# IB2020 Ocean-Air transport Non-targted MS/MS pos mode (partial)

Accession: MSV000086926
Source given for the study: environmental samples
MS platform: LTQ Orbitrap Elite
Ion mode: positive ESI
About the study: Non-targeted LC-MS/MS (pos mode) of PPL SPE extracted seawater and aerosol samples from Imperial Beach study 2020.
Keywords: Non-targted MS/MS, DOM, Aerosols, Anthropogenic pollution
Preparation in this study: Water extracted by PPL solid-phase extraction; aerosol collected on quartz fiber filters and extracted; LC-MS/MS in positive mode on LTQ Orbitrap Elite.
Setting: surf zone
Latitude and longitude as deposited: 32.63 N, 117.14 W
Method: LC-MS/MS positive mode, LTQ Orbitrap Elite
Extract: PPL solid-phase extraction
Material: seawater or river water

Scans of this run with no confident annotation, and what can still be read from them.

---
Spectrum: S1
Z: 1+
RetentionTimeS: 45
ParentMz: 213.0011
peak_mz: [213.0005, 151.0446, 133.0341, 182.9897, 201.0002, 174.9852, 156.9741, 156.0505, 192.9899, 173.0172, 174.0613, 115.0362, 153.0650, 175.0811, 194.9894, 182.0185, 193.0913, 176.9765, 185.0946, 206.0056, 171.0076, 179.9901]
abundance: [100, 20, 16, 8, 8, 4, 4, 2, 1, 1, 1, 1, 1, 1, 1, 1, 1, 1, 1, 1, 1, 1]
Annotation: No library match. Formula: undetermined. Precursor loses CH2O to 182.9897, HPO3 to 133.0341.

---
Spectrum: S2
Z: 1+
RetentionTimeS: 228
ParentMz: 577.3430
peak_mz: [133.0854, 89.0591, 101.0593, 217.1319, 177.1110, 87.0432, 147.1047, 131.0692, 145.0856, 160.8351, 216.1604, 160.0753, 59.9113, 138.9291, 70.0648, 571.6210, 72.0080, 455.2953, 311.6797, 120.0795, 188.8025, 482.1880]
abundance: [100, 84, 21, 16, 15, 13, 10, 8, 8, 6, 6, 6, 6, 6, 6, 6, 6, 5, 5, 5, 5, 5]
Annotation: C25H53O14+; most likely C25H52O14 as [M+H]+. No structure assigned. Confidence 0.88.
Annotated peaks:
87.0432 = C4H7O2+
89.0591 = C4H9O2+
101.0593 = C5H9O2+
131.0692 = C6H11O3+
133.0854 = C6H13O3+
145.0856 = C7H13O3+
177.1110 = C8H17O4+

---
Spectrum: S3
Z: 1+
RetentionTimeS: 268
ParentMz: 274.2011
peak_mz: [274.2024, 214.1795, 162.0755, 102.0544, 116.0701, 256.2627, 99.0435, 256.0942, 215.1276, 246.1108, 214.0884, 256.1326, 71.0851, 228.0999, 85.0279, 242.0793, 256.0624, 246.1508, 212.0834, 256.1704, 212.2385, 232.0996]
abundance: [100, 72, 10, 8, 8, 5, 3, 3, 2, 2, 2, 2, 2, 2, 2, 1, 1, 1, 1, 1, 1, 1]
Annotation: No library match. Candidate ion formulas, none certain: C14H28NO4+ 0.72. Under C14H28NO4+: main product ions: 214.1795 C12H24NO2+, 162.0755 C6H12NO4+, 116.0701 C5H10NO2+, 102.0544 C4H8NO2+, 99.0435 C5H7O2+. Precursor loses C2H4O2 to 214.1795.

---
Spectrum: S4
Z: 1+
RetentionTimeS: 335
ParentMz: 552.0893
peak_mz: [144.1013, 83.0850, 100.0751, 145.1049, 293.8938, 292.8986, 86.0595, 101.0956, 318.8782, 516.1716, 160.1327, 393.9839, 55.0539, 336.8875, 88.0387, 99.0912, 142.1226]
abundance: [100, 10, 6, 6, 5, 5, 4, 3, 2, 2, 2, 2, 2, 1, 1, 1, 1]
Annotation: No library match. Formula: undetermined. By mass alone: 144.1013 C7H14NO2+, 100.0751 C5H10NO+, 83.0850 C6H11+.

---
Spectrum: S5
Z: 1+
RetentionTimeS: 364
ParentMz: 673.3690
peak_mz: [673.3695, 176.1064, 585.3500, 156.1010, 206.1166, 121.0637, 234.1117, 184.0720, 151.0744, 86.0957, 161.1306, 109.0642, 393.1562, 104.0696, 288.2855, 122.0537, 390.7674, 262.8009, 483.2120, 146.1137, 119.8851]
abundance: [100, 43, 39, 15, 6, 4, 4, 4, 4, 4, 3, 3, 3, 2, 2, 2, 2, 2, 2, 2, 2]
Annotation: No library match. Candidate ion formulas, none certain: C36H53N2O10+ 0.24. By mass alone: 156.1010 C8H14NO2+, 109.0642 C7H9O+, 86.0957 C5H12N+.

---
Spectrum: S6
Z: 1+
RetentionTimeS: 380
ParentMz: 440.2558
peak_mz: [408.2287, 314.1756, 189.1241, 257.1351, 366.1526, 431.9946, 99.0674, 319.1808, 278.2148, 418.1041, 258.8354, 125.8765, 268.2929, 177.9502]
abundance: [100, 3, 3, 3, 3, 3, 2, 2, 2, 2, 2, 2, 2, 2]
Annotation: Tentative composition C24H39ClNO4+. Another ion of the same compound would help confirm this. Confidence 0.52.
Annotated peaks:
408.2287 = C23H35ClNO3+ (loss of CH4O)

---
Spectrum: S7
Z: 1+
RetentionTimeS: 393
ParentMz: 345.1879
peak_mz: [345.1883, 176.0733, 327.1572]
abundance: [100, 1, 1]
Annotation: Composition C15H30NaO7+; not identified further. Another ion of the same compound would help confirm this.

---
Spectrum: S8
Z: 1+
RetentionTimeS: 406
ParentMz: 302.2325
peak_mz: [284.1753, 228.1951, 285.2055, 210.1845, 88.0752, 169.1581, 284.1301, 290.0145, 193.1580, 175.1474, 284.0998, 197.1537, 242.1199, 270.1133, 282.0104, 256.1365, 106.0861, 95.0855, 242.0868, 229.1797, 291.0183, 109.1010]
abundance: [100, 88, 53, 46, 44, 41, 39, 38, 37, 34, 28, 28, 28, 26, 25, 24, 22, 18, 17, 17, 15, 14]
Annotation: Tentative composition C16H32NO4+. Confidence 0.85.
Annotated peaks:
88.0752 = C4H10NO+
95.0855 = C7H11+
106.0861 = C4H12NO2+
109.1010 = C8H13+
169.1581 = C11H21O+
175.1474 = C13H19+
193.1580 = C13H21O+
197.1537 = C12H21O2+
210.1845 = C13H24NO+ (loss of C3H8O3)
228.1951 = C13H26NO2+ (loss of C3H6O2)
229.1797 = C13H25O3+ (loss of C3H7NO)
285.2055 = C16H29O4+ (loss of NH3)

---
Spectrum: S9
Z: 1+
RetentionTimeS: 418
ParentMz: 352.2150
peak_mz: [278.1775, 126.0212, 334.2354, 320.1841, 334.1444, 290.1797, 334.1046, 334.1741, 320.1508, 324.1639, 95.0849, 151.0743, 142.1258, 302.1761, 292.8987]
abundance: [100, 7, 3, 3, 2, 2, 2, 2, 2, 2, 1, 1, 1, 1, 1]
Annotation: C16H34NO5S+; most likely C16H33NO5S as [M+H]+. No structure assigned. Confidence 0.78.
Annotated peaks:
126.0212 = C2H8NO3S+
278.1775 = C13H28NO3S+ (loss of C3H6O2)

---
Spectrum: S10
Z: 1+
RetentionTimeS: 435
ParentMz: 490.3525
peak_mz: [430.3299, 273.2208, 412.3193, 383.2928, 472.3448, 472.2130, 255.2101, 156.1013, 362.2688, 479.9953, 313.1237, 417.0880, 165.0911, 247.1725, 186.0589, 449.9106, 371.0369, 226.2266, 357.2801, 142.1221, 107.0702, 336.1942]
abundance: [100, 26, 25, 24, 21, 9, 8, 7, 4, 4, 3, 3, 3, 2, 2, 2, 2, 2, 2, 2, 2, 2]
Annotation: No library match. Candidate ion formulas, none certain: C29H48NO5+ 0.95. Under C29H48NO5+: main product ions: 430.3299 C27H44NO3+, 412.3193 C27H42NO2+, 383.2928 C26H39O2+, 273.2208 C19H29O+, 255.2101 C19H27+, 156.1013 C8H14NO2+. Precursor loses C2H4O2 to 430.3299.

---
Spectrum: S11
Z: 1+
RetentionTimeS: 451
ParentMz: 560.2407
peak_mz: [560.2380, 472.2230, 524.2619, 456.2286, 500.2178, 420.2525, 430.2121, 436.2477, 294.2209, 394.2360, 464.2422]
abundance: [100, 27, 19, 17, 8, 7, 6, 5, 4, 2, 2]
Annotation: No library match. Candidate ion formulas, none certain: C30H39ClNO7+ 0.08. Precursor loses HCl to 524.2619, C2H4O2 to 500.2178.

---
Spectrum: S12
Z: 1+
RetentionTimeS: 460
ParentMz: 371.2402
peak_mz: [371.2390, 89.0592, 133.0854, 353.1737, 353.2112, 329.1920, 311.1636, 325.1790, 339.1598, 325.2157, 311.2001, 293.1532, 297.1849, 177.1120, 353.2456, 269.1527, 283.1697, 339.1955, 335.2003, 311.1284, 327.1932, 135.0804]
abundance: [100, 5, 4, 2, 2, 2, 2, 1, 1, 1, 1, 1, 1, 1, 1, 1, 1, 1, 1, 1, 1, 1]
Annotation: Composition C18H36NaO6+; not identified further. Another ion of the same compound would help confirm this.

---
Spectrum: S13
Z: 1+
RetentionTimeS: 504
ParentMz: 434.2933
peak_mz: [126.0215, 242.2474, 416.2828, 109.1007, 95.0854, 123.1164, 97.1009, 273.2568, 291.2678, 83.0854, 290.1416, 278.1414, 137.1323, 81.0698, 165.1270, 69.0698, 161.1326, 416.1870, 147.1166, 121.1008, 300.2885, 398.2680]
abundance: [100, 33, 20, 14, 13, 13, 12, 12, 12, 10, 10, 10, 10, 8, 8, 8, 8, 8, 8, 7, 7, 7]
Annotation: A weak lead: FA 20:1;O amide of taurine, C22H43NO5S, [M+H]+. Confidence 0.65.
Annotated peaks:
69.0698 = C5H9+
81.0698 = C6H9+
83.0854 = C6H11+
95.0854 = C7H11+
97.1009 = C7H13+
109.1007 = C8H13+
121.1008 = C9H13+
123.1164 = C9H15+
126.0215 = C2H8NO3S+
137.1323 = C10H17+
147.1166 = C11H15+
161.1326 = C12H17+
165.1270 = C11H17O+
242.2474 = C15H32NO+
273.2568 = C20H33+
278.1414 = C12H24NO4S+
290.1416 = C13H24NO4S+
291.2678 = C20H35O+
300.2885 = C18H38NO2+

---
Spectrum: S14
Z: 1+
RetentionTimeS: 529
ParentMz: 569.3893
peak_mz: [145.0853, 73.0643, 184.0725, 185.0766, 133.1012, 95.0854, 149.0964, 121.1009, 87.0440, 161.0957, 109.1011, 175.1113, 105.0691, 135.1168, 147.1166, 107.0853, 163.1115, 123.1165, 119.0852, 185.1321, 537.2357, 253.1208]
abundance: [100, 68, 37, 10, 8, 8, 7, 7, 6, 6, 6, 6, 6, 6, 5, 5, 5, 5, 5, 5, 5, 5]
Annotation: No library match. Formula: undetermined. By mass alone: 163.1115 C11H15O+, 147.1166 C11H15+, 145.0853 C7H13O3+, 123.1165 C9H15+, 121.1009 C9H13+, 119.0852 C9H11+, 109.1011 C8H13+, 107.0853 C8H11+, 105.0691 C8H9+, 95.0854 C7H11+, 87.0440 C4H7O2+, 73.0643 C4H9O+.

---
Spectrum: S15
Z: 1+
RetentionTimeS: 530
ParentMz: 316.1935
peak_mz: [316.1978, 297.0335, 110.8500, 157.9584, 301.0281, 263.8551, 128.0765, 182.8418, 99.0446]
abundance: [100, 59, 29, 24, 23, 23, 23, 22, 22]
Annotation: Composition C16H30NO3S+; not identified further. This scan alone may not settle the call.
